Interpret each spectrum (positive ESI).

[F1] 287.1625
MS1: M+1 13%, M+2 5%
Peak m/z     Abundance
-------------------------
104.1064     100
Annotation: Candidate ion formulas, none certain: C13H24ClN4O+, score 0.09. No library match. Retention time: 5.0 min. CE 35.

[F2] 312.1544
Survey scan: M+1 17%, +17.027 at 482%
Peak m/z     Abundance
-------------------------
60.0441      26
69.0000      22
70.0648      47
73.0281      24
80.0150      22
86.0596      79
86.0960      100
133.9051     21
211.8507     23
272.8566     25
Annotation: Ion formula probably C14H22N3O5+. (p = 0.52). Retention time: 4.9 min. CE 35.
Peak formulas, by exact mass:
60.0441: C2H6NO+
70.0648: C4H8N+
73.0281: C3H5O2+
86.0596: C4H8NO+
86.0960: C5H12N+

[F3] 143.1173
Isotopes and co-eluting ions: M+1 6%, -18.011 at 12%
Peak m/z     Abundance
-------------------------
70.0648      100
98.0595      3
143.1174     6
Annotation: Ion C7H15N2O+, likely [M+H]+ of C7H14N2O; structure open. (p = 0.79). Retention time: 5.0 min. CE 35.
Structure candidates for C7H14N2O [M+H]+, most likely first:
N,N-dimethylpyrrolidine-2-carboxamide, CN(C)C(=O)C1CCCN1: 0.16
something else: 0.84
Peak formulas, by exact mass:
70.0648: C4H8N+ loss of C3H7NO
143.1174: C7H15N2O+ precursor

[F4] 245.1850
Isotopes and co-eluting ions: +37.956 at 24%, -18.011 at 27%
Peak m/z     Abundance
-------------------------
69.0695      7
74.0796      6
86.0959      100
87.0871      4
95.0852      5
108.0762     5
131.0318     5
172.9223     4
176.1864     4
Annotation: [M+H]+ of C12H24N2O3; a weak lead is H-Leu-Ile-OH, CCC(C)C(NC(=O)C(N)CC(C)C)C(=O)O or something close to it. Class: Carboxylic acids and derivatives. (p = 0.51). Retention time: 5.0 min. CE 35.
Structure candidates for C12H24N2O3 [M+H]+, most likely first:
Isoleucylisoleucine, CCC(C)C(N)C(=O)NC(C(=O)O)C(C)CC: 0.06
Leucylleucine, CC(C)CC(N)C(=O)NC(CC(C)C)C(=O)O: 0.05
H-Leu-Ile-OH, CCC(C)C(NC(=O)C(N)CC(C)C)C(=O)O: 0.05
H-Ile-Leu-OH, CCC(C)C(N)C(=O)NC(CC(C)C)C(=O)O: 0.04
something else: 0.80
Peak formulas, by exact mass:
69.0695: C5H9+
86.0959: C5H12N+
95.0852: C7H11+

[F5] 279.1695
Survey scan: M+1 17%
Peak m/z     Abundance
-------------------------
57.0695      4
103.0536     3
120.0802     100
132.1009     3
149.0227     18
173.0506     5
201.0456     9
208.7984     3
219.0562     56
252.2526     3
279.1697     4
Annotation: Ion formula probably C15H23N2O3+. (p = 0.66). Retention time: 5.0 min. CE 35.
Peak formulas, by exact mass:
120.0802: C8H10N+
149.0227: C8H5O3+
279.1697: C15H23N2O3+ precursor

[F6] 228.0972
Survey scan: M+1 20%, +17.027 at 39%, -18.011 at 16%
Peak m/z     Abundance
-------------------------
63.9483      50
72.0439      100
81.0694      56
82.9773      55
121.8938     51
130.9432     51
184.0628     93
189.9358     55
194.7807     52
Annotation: The ion is C9H14N3O4+. A better scan would help confirm this. Some main peaks are unassigned, so the spectrum may be mixed. Retention time: 5.0 min. CE 35.

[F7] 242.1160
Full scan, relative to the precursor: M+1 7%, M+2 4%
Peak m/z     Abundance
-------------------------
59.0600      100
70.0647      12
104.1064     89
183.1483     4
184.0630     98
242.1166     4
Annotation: Candidate ion formulas, none certain: C7H20N3O4S+, score 0.17. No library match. Retention time: 5.0 min. CE 35.

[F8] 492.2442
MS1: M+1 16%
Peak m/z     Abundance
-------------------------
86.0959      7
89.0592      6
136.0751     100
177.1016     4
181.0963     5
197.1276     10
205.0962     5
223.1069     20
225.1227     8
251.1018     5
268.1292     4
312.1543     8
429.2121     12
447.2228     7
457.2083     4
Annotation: Ion C23H34N5O7+, likely [M+H]+ of C23H33N5O7; structure open. (p = 0.89). Retention time: 5.0 min. CE 35.
Structure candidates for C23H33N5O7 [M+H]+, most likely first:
CC(C)CC(NC(=O)C1CCC(=O)N1)C(=O)NC(CO)C(=O)NC(Cc1ccc(O)cc1)C(N)=O (in silico): 0.14
something else: 0.86
Peak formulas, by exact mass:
86.0959: C5H12N+
89.0592: C4H9O2+
136.0751: C8H10NO+
181.0963: C9H13N2O2+
197.1276: C10H17N2O2+
205.0962: C11H13N2O2+
223.1069: C11H15N2O3+
225.1227: C11H17N2O3+
251.1018: C12H15N2O4+
312.1543: C14H22N3O5+
429.2121: C22H29N4O5+ loss of CH5NO2
447.2228: C22H31N4O6+ loss of CH3NO

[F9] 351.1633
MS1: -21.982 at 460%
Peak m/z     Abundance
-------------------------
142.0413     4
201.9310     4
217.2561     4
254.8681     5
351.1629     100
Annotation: The ion is C14H24N4NaO5+. Another ion of the same compound would help confirm this. Retention time: 5.0 min. CE 35.

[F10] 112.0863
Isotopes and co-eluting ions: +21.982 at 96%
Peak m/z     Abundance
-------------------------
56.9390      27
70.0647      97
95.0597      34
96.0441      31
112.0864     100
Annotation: Ion formula probably C5H10N3+. Possibly formed in the source. (p = 0.89). Retention time: 5.0 min. CE 35.
Peak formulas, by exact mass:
70.0647: C4H8N+ loss of CH2N2
95.0597: C5H7N2+ loss of NH3
112.0864: C5H10N3+ precursor

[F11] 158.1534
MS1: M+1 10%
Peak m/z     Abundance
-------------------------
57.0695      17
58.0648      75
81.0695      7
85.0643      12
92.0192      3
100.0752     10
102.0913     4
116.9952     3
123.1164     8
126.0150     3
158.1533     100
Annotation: [M+H]+ of C9H19NO, probably 2,2,6,6-Tetramethyl-4-piperidinol, CC1(C)CC(O)CC(C)(C)N1. (p = 0.75). Retention time: 5.0 min. CE 35.
Structure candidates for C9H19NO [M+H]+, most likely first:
2,2,6,6-Tetramethyl-4-piperidinol, CC1(C)CC(O)CC(C)(C)N1: 0.75
something else: 0.25
Peak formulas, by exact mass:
57.0695: C4H9+
58.0648: C3H8N+
81.0695: C6H9+ loss of C3H11NO
85.0643: C5H9O+ loss of C4H11N
100.0752: C5H10NO+ loss of C4H10
102.0913: C5H12NO+ loss of C4H8
123.1164: C9H15+ loss of H2O + NH3
158.1533: C9H20NO+ precursor

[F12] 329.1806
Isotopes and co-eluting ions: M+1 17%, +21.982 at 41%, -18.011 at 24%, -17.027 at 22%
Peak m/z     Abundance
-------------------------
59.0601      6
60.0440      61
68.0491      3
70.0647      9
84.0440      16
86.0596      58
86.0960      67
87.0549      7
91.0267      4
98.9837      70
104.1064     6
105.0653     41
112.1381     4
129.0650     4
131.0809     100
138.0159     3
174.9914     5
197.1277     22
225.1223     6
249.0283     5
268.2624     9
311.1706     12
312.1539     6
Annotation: Ion C14H25N4O5+, likely [M+H]+ of C14H24N4O5; structure open. (p = 0.86). Retention time: 5.0 min. CE 35.
Peak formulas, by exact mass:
59.0601: C2H7N2+
60.0440: C2H6NO+
70.0647: C4H8N+
84.0440: C4H6NO+
86.0596: C4H8NO+
86.0960: C5H12N+
87.0549: C3H7N2O+
104.1064: C5H14NO+
105.0653: C3H9N2O2+
131.0809: C5H11N2O2+
197.1277: C10H17N2O2+
225.1223: C11H17N2O3+
311.1706: C14H23N4O4+ loss of H2O
312.1539: C14H22N3O5+ loss of NH3

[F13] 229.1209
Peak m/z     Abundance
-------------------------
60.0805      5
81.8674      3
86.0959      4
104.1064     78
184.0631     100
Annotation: Mass differences fit C2H7N to 184.0631. No confident formula. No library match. Retention time: 5.0 min. CE 35.

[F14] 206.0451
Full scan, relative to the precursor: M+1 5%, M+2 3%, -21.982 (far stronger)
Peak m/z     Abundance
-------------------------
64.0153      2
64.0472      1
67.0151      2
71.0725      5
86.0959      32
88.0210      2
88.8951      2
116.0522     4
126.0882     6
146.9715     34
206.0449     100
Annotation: [M+Na]+ of C5H13NO4S, probably choline sulfate, C[N+](C)(C)CCOS(=O)(=O)[O-]. Class: Organic sulfuric acids and derivatives. (p = 0.79). Retention time: 4.9 min. CE 35.
Structure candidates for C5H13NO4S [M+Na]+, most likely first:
choline sulfate, C[N+](C)(C)CCOS(=O)(=O)[O-]: 0.79
something else: 0.21
Peak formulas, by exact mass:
67.0151: C2H4NaO+
86.0959: C5H12N+
88.0210: C3H6NS+
126.0882: C5H13NNaO+ from *OCC[N+](C)(C)C
146.9715: C2H4NaO4S+ loss of C3H9N
206.0449: C5H13NNaO4S+ precursor

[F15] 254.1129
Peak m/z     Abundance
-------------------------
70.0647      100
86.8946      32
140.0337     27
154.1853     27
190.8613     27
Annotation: The ion is C11H16N3O4+. A better scan would help confirm this. (p = 0.91). Retention time: 5.0 min. CE 35.
Peak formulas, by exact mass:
70.0647: C4H8N+
140.0337: C6H6NO3+

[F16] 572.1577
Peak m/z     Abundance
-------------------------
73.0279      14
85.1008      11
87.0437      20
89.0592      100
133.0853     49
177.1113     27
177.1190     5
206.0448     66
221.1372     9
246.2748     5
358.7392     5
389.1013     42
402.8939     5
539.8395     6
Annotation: No confident formula. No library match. The spectrum may be mixed. Retention time: 5.0 min. CE 35.

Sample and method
Source: Homo sapiens
Instrument: Obitrap ID-X Tribrid
Material: tibial bone
Time: 790 days post-mortem
Clinical group: deceased body donor
Method: HILIC, positive ESI, metabolomics
Decomposition stage: Skeletonised
Project: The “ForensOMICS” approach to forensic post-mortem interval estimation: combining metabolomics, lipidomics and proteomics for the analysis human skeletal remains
